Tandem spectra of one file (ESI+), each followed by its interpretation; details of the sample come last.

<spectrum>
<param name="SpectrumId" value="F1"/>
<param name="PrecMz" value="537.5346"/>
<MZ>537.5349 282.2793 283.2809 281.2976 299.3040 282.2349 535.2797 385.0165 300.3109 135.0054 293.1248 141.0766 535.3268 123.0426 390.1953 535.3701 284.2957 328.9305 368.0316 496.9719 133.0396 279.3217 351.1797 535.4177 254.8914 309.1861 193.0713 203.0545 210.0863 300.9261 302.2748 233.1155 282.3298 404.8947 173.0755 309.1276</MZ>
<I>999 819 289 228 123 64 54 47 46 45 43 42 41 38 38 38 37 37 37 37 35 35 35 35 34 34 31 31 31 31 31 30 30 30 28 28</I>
<annotation>"C34H69N2O2+ (precursor)" "C18H36NO+" "" "" "C18H39N2O+" "" "" "" "" "" "" "" "" "" "" "" "" "" "" "" "" "" "" "" "" "" "" "" "" "" "" "" "" "" "" ""</annotation>
</spectrum>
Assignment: Ion C34H69N2O2+, likely [M+H]+ of C34H68N2O2; structure open. Observed at 10.3 min.
Structure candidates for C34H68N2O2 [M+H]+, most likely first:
N-[2-(hexadecanoylamino)ethyl]hexadecanamide, CCCCCCCCCCCCCCCC(=O)NCCNC(=O)CCCCCCCCCCCCCCC (0.31)
2-hexyl-N-[2-(2-hexyldecanoylamino)ethyl]decanamide, CCCCCCCCC(CCCCCC)C(=O)NCCNC(=O)C(CCCCCC)CCCCCCCC (0.05)
other (0.64)

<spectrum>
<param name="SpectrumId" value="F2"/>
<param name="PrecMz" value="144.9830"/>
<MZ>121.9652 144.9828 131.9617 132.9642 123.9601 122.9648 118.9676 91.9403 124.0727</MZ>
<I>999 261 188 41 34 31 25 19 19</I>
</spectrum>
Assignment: Likely inorganic or metal-containing ion. Observed at 10.4 min.

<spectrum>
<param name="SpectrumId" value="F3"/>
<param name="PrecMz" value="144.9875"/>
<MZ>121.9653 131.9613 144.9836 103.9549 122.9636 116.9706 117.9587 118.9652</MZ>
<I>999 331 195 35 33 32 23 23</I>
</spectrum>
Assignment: Likely inorganic or metal-containing ion. A better scan would help confirm this. Observed at 10.5 min.
